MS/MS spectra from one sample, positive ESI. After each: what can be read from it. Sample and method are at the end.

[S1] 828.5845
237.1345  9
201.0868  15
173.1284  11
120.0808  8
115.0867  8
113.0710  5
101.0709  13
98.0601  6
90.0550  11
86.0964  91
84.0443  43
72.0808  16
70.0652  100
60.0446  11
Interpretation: Tentative composition C46H78N5O8+. Observed at 293 s.
Peak assignments: 237.1345 = C11H17N4O2+ | 201.0868 = C8H13N2O4+ | 173.1284 = C8H17N2O2+ | 120.0808 = C8H10N+ | 115.0867 = C5H11N2O+ | 113.0710 = C5H9N2O+ | 101.0709 = C4H9N2O+ | 98.0601 = C5H8NO+ | 90.0550 = C3H8NO2+ | 86.0964 = C5H12N+ | 84.0443 = C4H6NO+ | 72.0808 = C4H10N+ | 70.0652 = C4H8N+ | 60.0446 = C2H6NO+

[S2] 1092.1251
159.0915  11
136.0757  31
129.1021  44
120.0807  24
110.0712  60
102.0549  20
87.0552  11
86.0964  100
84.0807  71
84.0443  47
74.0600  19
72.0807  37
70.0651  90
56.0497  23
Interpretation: Fragments with one fitting formula: 159.0915 C10H11N2+, 136.0757 C8H10NO+, 129.1021 C6H13N2O+, 120.0807 C8H10N+, 110.0712 C5H8N3+, 102.0549 C4H8NO2+, 87.0552 C3H7N2O+, 86.0964 C5H12N+, 84.0807 C5H10N+, 84.0443 C4H6NO+, 74.0600 C3H8NO+, 72.0807 C4H10N+, 70.0651 C4H8N+, 56.0497 C3H6N+. No formula scored well. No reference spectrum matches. Observed at 275 s.

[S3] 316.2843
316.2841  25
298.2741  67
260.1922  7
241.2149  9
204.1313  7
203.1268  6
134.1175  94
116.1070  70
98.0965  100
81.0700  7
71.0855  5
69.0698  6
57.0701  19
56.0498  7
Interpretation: Tentatively N,N-bis(2-hydroxypropyl)dodecanamide, CCCCCCCCCCCC(=O)N(CC(C)O)CC(C)O or a related isomer (C18H37NO3, [M+H]+). Likely class: Fatty Acyls. Observed at 439 s.
Structure candidates for C18H37NO3 [M+H]+, most likely first: N,N-bis(2-hydroxypropyl)dodecanamide, CCCCCCCCCCCC(=O)N(CC(C)O)CC(C)O: 0.60 | not listed: 0.40
Peak assignments: 316.2841 = C18H38NO3+ (precursor) | 298.2741 = C18H36NO2+ (H2O lost) | 134.1175 = C6H16NO2+ (C12H22O lost) | 116.1070 = C6H14NO+ | 98.0965 = C6H12N+ | 81.0700 = C6H9+ | 71.0855 = C5H11+ | 69.0698 = C5H9+ | 57.0701 = C4H9+ | 56.0498 = C3H6N+

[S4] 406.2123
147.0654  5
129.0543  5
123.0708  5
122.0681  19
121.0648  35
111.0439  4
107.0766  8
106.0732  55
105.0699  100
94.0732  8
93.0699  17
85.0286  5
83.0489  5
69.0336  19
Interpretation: Tentative composition C24H28N3O3+. Observed at 374 s.
Peak assignments: 129.0543 = C6H9O3+ | 121.0648 = C8H9O+ | 105.0699 = C8H9+ | 93.0699 = C7H9+ | 85.0286 = C4H5O2+ | 83.0489 = C5H7O+ | 69.0336 = C4H5O+

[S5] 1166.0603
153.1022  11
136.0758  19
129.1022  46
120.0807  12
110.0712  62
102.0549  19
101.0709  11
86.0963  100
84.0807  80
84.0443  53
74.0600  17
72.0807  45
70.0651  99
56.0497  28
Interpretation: Fragments with one fitting formula: 153.1022 C8H13N2O+, 136.0758 C8H10NO+, 129.1022 C6H13N2O+, 120.0807 C8H10N+, 110.0712 C5H8N3+, 102.0549 C4H8NO2+, 101.0709 C4H9N2O+, 86.0963 C5H12N+, 84.0807 C5H10N+, 84.0443 C4H6NO+, 74.0600 C3H8NO+, 72.0807 C4H10N+, 70.0651 C4H8N+, 56.0497 C3H6N+. No formula scored well. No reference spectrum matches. Observed at 275 s.

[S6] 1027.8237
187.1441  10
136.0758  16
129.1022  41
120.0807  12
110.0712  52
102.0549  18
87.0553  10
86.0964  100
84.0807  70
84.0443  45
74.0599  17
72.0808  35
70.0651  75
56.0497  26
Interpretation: Fragments with one fitting formula: 136.0758 C8H10NO+, 129.1022 C6H13N2O+, 120.0807 C8H10N+, 110.0712 C5H8N3+, 102.0549 C4H8NO2+, 87.0553 C3H7N2O+, 86.0964 C5H12N+, 84.0807 C5H10N+, 84.0443 C4H6NO+, 74.0599 C3H8NO+, 72.0808 C4H10N+, 70.0651 C4H8N+, 56.0497 C3H6N+. No formula scored well. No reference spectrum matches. Observed at 274 s.

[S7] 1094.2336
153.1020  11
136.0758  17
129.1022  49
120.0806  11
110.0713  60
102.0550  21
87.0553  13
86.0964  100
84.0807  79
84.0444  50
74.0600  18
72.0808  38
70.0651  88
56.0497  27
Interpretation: Fragments with one fitting formula: 153.1020 C8H13N2O+, 136.0758 C8H10NO+, 129.1022 C6H13N2O+, 120.0806 C8H10N+, 110.0713 C5H8N3+, 102.0550 C4H8NO2+, 87.0553 C3H7N2O+, 86.0964 C5H12N+, 84.0807 C5H10N+, 84.0444 C4H6NO+, 74.0600 C3H8NO+, 72.0808 C4H10N+, 70.0651 C4H8N+, 56.0497 C3H6N+. No formula scored well. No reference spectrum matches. Observed at 274 s.

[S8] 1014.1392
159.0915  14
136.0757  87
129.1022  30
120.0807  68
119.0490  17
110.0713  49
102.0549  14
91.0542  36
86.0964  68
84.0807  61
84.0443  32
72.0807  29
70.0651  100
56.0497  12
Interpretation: Fragments with one fitting formula: 159.0915 C10H11N2+, 136.0757 C8H10NO+, 129.1022 C6H13N2O+, 120.0807 C8H10N+, 110.0713 C5H8N3+, 102.0549 C4H8NO2+, 91.0542 C7H7+, 86.0964 C5H12N+, 84.0807 C5H10N+, 84.0443 C4H6NO+, 72.0807 C4H10N+, 70.0651 C4H8N+, 56.0497 C3H6N+. No formula scored well. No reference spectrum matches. Observed at 276 s.

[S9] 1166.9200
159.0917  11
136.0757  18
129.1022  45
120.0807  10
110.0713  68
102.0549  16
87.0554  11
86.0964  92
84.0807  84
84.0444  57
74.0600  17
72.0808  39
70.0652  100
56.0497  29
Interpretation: Fragments with one fitting formula: 159.0917 C10H11N2+, 136.0757 C8H10NO+, 129.1022 C6H13N2O+, 120.0807 C8H10N+, 110.0713 C5H8N3+, 102.0549 C4H8NO2+, 87.0554 C3H7N2O+, 86.0964 C5H12N+, 84.0807 C5H10N+, 84.0444 C4H6NO+, 74.0600 C3H8NO+, 72.0808 C4H10N+, 70.0652 C4H8N+, 56.0497 C3H6N+. No formula scored well. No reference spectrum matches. Observed at 276 s.

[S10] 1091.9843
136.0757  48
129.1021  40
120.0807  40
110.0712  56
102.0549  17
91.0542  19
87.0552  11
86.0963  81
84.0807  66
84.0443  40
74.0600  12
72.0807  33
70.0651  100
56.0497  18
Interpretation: Fragments with one fitting formula: 136.0757 C8H10NO+, 129.1021 C6H13N2O+, 120.0807 C8H10N+, 110.0712 C5H8N3+, 102.0549 C4H8NO2+, 91.0542 C7H7+, 87.0552 C3H7N2O+, 86.0963 C5H12N+, 84.0807 C5H10N+, 84.0443 C4H6NO+, 74.0600 C3H8NO+, 72.0807 C4H10N+, 70.0651 C4H8N+, 56.0497 C3H6N+. No formula scored well. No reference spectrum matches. Observed at 277 s.

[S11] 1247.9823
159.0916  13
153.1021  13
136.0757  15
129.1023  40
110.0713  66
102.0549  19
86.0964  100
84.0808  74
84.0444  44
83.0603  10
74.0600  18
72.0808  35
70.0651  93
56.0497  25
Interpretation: Fragments with one fitting formula: 159.0916 C10H11N2+, 153.1021 C8H13N2O+, 136.0757 C8H10NO+, 129.1023 C6H13N2O+, 110.0713 C5H8N3+, 102.0549 C4H8NO2+, 86.0964 C5H12N+, 84.0808 C5H10N+, 84.0444 C4H6NO+, 83.0603 C4H7N2+, 74.0600 C3H8NO+, 72.0808 C4H10N+, 70.0651 C4H8N+, 56.0497 C3H6N+. No formula scored well. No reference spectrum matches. Observed at 275 s.

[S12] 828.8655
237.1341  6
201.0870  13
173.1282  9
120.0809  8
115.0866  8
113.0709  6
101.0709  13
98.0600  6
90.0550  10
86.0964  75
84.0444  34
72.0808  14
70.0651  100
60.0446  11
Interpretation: Fragments with one fitting formula: 173.1282 C8H17N2O2+, 120.0809 C8H10N+, 115.0866 C5H11N2O+, 113.0709 C5H9N2O+, 101.0709 C4H9N2O+, 98.0600 C5H8NO+, 90.0550 C3H8NO2+, 86.0964 C5H12N+, 84.0444 C4H6NO+, 72.0808 C4H10N+, 70.0651 C4H8N+, 60.0446 C2H6NO+. No formula scored well. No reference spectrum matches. Observed at 293 s.

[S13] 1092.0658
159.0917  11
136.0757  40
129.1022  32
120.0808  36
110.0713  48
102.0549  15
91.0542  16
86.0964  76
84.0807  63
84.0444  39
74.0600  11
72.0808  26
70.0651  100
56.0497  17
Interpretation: Fragments with one fitting formula: 159.0917 C10H11N2+, 136.0757 C8H10NO+, 129.1022 C6H13N2O+, 120.0808 C8H10N+, 110.0713 C5H8N3+, 102.0549 C4H8NO2+, 91.0542 C7H7+, 86.0964 C5H12N+, 84.0807 C5H10N+, 84.0444 C4H6NO+, 74.0600 C3H8NO+, 72.0808 C4H10N+, 70.0651 C4H8N+, 56.0497 C3H6N+. No formula scored well. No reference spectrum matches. Observed at 278 s.

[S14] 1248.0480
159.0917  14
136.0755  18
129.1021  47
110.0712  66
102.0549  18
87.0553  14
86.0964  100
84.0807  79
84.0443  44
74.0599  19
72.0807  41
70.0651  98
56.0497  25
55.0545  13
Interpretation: Fragments with one fitting formula: 159.0917 C10H11N2+, 136.0755 C8H10NO+, 129.1021 C6H13N2O+, 110.0712 C5H8N3+, 102.0549 C4H8NO2+, 87.0553 C3H7N2O+, 86.0964 C5H12N+, 84.0807 C5H10N+, 84.0443 C4H6NO+, 74.0599 C3H8NO+, 72.0807 C4H10N+, 70.0651 C4H8N+, 56.0497 C3H6N+, 55.0545 C4H7+. No formula scored well. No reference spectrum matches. Observed at 277 s.

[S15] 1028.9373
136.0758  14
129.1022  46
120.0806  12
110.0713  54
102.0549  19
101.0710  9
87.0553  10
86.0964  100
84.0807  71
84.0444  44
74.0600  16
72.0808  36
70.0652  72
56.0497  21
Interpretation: Fragments with one fitting formula: 136.0758 C8H10NO+, 129.1022 C6H13N2O+, 120.0806 C8H10N+, 110.0713 C5H8N3+, 102.0549 C4H8NO2+, 101.0710 C4H9N2O+, 87.0553 C3H7N2O+, 86.0964 C5H12N+, 84.0807 C5H10N+, 84.0444 C4H6NO+, 74.0600 C3H8NO+, 72.0808 C4H10N+, 70.0652 C4H8N+, 56.0497 C3H6N+. No formula scored well. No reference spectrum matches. Observed at 275 s.

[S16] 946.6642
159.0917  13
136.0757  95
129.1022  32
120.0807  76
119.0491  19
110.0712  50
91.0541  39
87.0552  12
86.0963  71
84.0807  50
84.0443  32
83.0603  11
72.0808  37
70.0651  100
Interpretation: Fragments with one fitting formula: 159.0917 C10H11N2+, 136.0757 C8H10NO+, 129.1022 C6H13N2O+, 120.0807 C8H10N+, 110.0712 C5H8N3+, 91.0541 C7H7+, 87.0552 C3H7N2O+, 86.0963 C5H12N+, 84.0807 C5H10N+, 84.0443 C4H6NO+, 83.0603 C4H7N2+, 72.0808 C4H10N+, 70.0651 C4H8N+. No formula scored well. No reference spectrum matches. Observed at 277 s.

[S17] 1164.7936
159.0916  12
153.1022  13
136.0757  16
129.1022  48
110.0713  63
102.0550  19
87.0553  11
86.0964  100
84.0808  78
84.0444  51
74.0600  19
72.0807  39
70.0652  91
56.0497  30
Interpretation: Fragments with one fitting formula: 159.0916 C10H11N2+, 153.1022 C8H13N2O+, 136.0757 C8H10NO+, 129.1022 C6H13N2O+, 110.0713 C5H8N3+, 102.0550 C4H8NO2+, 87.0553 C3H7N2O+, 86.0964 C5H12N+, 84.0808 C5H10N+, 84.0444 C4H6NO+, 74.0600 C3H8NO+, 72.0807 C4H10N+, 70.0652 C4H8N+, 56.0497 C3H6N+. No formula scored well. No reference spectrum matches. Observed at 275 s.

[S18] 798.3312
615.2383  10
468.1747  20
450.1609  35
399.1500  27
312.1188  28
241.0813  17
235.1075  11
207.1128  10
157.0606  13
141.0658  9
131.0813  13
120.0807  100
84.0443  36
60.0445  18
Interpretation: Fragments with one fitting formula: 157.0606 C6H9N2O3+, 141.0658 C6H9N2O2+, 131.0813 C5H11N2O2+, 120.0807 C8H10N+, 84.0443 C4H6NO+, 60.0445 C2H6NO+. No formula scored well. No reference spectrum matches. Observed at 277 s.

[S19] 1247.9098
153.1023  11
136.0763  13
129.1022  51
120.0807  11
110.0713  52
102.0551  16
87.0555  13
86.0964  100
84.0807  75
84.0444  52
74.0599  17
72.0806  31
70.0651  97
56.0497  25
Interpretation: Fragments with one fitting formula: 153.1023 C8H13N2O+, 129.1022 C6H13N2O+, 120.0807 C8H10N+, 110.0713 C5H8N3+, 102.0551 C4H8NO2+, 87.0555 C3H7N2O+, 86.0964 C5H12N+, 84.0807 C5H10N+, 84.0444 C4H6NO+, 74.0599 C3H8NO+, 72.0806 C4H10N+, 70.0651 C4H8N+, 56.0497 C3H6N+. No formula scored well. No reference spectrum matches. Observed at 278 s.

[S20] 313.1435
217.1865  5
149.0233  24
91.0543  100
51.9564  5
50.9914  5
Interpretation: Tentatively Benzyl butyl phthalate, CCCCOC(=O)c1ccccc1C(=O)OCc1ccccc1 or a related isomer (C19H20O4, [M+H]+). Likely class: Benzene and substituted derivatives. Observed at 456 s.
Structure candidates for C19H20O4 [M+H]+, most likely first: Benzyl butyl phthalate, CCCCOC(=O)c1ccccc1C(=O)OCc1ccccc1: 0.68 | not listed: 0.32
Peak assignments: 149.0233 = C8H5O3+ (C11H16O lost) | 91.0543 = C7H7+

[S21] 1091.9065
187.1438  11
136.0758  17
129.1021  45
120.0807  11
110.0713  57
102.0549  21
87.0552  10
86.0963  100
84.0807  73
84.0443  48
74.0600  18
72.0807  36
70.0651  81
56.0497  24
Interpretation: Fragments with one fitting formula: 136.0758 C8H10NO+, 129.1021 C6H13N2O+, 120.0807 C8H10N+, 110.0713 C5H8N3+, 102.0549 C4H8NO2+, 87.0552 C3H7N2O+, 86.0963 C5H12N+, 84.0807 C5H10N+, 84.0443 C4H6NO+, 74.0600 C3H8NO+, 72.0807 C4H10N+, 70.0651 C4H8N+, 56.0497 C3H6N+. No formula scored well. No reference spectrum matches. Observed at 274 s.

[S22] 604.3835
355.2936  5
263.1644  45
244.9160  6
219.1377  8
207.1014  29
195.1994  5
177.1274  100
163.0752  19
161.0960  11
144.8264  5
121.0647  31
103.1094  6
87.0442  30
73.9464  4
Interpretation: Likely Cc1cc(CCC(=O)OCCOCCOCCOC(=O)CCc2cc(C)c(O)c(C(C)(C)C)c2)cc(C(C)(C)C)c1O (C34H50O8, [M+NH4]+). Likely class: Benzene and substituted derivatives. Observed at 473 s.
Structure candidates for C34H50O8 [M+NH4]+, most likely first: Cc1cc(CCC(=O)OCCOCCOCCOC(=O)CCc2cc(C)c(O)c(C(C)(C)C)c2)cc(C(C)(C)C)c1O: 0.83 | not listed: 0.17
Peak assignments: 263.1644 = C16H23O3+ | 219.1377 = C14H19O2+ | 207.1014 = C12H15O3+ | 177.1274 = C12H17O+ | 163.0752 = C10H11O2+ | 161.0960 = C11H13O+ | 121.0647 = C8H9O+ | 87.0442 = C4H7O2+

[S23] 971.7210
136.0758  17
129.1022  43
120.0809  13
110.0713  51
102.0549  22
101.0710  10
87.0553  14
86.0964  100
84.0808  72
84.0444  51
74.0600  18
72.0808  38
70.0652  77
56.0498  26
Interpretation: Fragments with one fitting formula: 136.0758 C8H10NO+, 129.1022 C6H13N2O+, 120.0809 C8H10N+, 110.0713 C5H8N3+, 102.0549 C4H8NO2+, 101.0710 C4H9N2O+, 87.0553 C3H7N2O+, 86.0964 C5H12N+, 84.0808 C5H10N+, 84.0444 C4H6NO+, 74.0600 C3H8NO+, 72.0808 C4H10N+, 70.0652 C4H8N+, 56.0498 C3H6N+. No formula scored well. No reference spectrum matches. Observed at 275 s.

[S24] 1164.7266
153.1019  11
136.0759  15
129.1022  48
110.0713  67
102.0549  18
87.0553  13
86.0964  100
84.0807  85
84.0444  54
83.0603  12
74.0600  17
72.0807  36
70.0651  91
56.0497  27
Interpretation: Fragments with one fitting formula: 153.1019 C8H13N2O+, 136.0759 C8H10NO+, 129.1022 C6H13N2O+, 110.0713 C5H8N3+, 102.0549 C4H8NO2+, 87.0553 C3H7N2O+, 86.0964 C5H12N+, 84.0807 C5H10N+, 84.0444 C4H6NO+, 83.0603 C4H7N2+, 74.0600 C3H8NO+, 72.0807 C4H10N+, 70.0651 C4H8N+, 56.0497 C3H6N+. No formula scored well. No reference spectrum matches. Observed at 274 s.

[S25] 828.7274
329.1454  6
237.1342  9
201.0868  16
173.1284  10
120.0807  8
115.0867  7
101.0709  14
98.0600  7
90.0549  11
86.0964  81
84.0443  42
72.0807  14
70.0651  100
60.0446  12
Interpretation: Fragments with one fitting formula: 173.1284 C8H17N2O2+, 120.0807 C8H10N+, 115.0867 C5H11N2O+, 101.0709 C4H9N2O+, 98.0600 C5H8NO+, 90.0549 C3H8NO2+, 86.0964 C5H12N+, 84.0443 C4H6NO+, 72.0807 C4H10N+, 70.0651 C4H8N+, 60.0446 C2H6NO+. No formula scored well. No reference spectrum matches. Observed at 293 s.

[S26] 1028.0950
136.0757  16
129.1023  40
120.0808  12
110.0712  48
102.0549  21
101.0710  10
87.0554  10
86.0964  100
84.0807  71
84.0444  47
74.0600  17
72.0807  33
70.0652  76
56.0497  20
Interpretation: Fragments with one fitting formula: 136.0757 C8H10NO+, 129.1023 C6H13N2O+, 120.0808 C8H10N+, 110.0712 C5H8N3+, 102.0549 C4H8NO2+, 101.0710 C4H9N2O+, 87.0554 C3H7N2O+, 86.0964 C5H12N+, 84.0807 C5H10N+, 84.0444 C4H6NO+, 74.0600 C3H8NO+, 72.0807 C4H10N+, 70.0652 C4H8N+, 56.0497 C3H6N+. No formula scored well. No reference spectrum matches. Observed at 275 s.

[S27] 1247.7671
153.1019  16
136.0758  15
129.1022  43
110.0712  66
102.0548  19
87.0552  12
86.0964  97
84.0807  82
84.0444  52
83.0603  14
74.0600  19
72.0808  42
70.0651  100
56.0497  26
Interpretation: Fragments with one fitting formula: 153.1019 C8H13N2O+, 136.0758 C8H10NO+, 129.1022 C6H13N2O+, 110.0712 C5H8N3+, 102.0548 C4H8NO2+, 87.0552 C3H7N2O+, 86.0964 C5H12N+, 84.0807 C5H10N+, 84.0444 C4H6NO+, 83.0603 C4H7N2+, 74.0600 C3H8NO+, 72.0808 C4H10N+, 70.0651 C4H8N+, 56.0497 C3H6N+. No formula scored well. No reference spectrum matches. Observed at 277 s.

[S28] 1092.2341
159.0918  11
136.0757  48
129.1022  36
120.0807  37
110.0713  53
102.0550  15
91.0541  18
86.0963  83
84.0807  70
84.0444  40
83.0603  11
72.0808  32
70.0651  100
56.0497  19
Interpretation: Fragments with one fitting formula: 159.0918 C10H11N2+, 136.0757 C8H10NO+, 129.1022 C6H13N2O+, 120.0807 C8H10N+, 110.0713 C5H8N3+, 102.0550 C4H8NO2+, 91.0541 C7H7+, 86.0963 C5H12N+, 84.0807 C5H10N+, 84.0444 C4H6NO+, 83.0603 C4H7N2+, 72.0808 C4H10N+, 70.0651 C4H8N+, 56.0497 C3H6N+. No formula scored well. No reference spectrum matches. Observed at 277 s.

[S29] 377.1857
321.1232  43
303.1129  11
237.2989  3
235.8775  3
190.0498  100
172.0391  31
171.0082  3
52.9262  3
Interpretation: Mass differences fit C4H8 to 321.1232. Tentative formulas, best first: C23H25N2O3+ (78% of fragment height). Top candidate: [M+H]+ of C23H24N2O3. If C23H25N2O3+: fragments: 321.1232 C19H17N2O3+, 303.1129 C19H15N2O2+, 190.0498 C10H8NO3+, 172.0391 C10H6NO2+. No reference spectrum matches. Observed at 405 s.

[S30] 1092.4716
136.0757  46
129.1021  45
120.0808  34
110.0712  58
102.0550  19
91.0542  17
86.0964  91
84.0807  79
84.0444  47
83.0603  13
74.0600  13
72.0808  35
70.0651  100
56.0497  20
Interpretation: Fragments with one fitting formula: 136.0757 C8H10NO+, 129.1021 C6H13N2O+, 120.0808 C8H10N+, 110.0712 C5H8N3+, 102.0550 C4H8NO2+, 91.0542 C7H7+, 86.0964 C5H12N+, 84.0807 C5H10N+, 84.0444 C4H6NO+, 83.0603 C4H7N2+, 74.0600 C3H8NO+, 72.0808 C4H10N+, 70.0651 C4H8N+, 56.0497 C3H6N+. No formula scored well. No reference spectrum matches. Observed at 276 s.

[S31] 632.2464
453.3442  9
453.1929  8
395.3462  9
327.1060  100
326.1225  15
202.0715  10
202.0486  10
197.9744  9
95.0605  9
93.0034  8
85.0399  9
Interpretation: Fragments with one fitting formula: 95.0605 C5H7N2+, 85.0399 C3H5N2O+. No formula scored well. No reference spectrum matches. Observed at 430 s.

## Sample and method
Organism: Homo sapiens
Instrument: Q Exactive
Treatment: after Trikafta
Clinical group: cystic fibrosis
Dataset: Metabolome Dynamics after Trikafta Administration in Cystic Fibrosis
Tags: Cystic fibrosis, TRIKAFTA
